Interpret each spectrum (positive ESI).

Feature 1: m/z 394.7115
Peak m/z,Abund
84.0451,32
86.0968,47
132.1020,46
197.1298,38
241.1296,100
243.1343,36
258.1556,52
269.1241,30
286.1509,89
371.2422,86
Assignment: Small ions: 132.1020 C6H14NO2+, 86.0968 C5H12N+. Possible markers: 86.0968 (leucine or isoleucine immonium). Formula: undetermined. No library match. RT = 3.4 min

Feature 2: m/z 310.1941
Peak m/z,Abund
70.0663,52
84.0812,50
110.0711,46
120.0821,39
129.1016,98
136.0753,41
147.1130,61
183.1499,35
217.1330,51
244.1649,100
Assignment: Small ions: 110.0711 C5H8N3+, 84.0812 C5H10N+. Possible markers: 110.0711 (histidine immonium), 84.0812 (lysine or pipecolate immonium). Formula: undetermined. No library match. RT = 3.4 min

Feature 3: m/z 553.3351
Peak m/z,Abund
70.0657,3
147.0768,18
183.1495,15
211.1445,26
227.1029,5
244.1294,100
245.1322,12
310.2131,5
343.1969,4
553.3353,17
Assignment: Peaks explained: 244.1294 C10H18N3O4+, 211.1445 C11H19N2O2+. [M+H]+ of C26H44N6O7; a weak lead is CC(C)CC(N)C(=O)N1CCCC1C(=O)NC(C(=O)N1CCCC1C(=O)NC(CCC(N)=O)C(=O)O)C(C)C or something close to it. RT = 3.4 min.
Ranked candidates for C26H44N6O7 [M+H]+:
  54% CC(C)CC(N)C(=O)N1CCCC1C(=O)NC(C(=O)N1CCCC1C(=O)NC(CCC(N)=O)C(=O)O)C(C)C
  7% CCC(C)C(N)C(=O)N1CCCC1C(=O)NC(C(=O)N1CCCC1C(=O)NC(CCC(N)=O)C(=O)O)C(C)C (in silico)
  39% none of these

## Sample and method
Source given for the study: food fermentation metagenome
MS platform: maXis
Preparation in this study: Standard ethanol extraction; C18 reversed-phase UHPLC on a Bruker maXis Impact, positive polarity LC-MS/MS.
Method: C18 RP-UHPLC, positive, maXis Impact
Food category: Cheese_cow_hard
Material: cheddar cheese
Extract: ethanol
Title: GFOP - Food - Plate7 cheese
Tags: Global FoodOmics Food cheese untargeted
MassIVE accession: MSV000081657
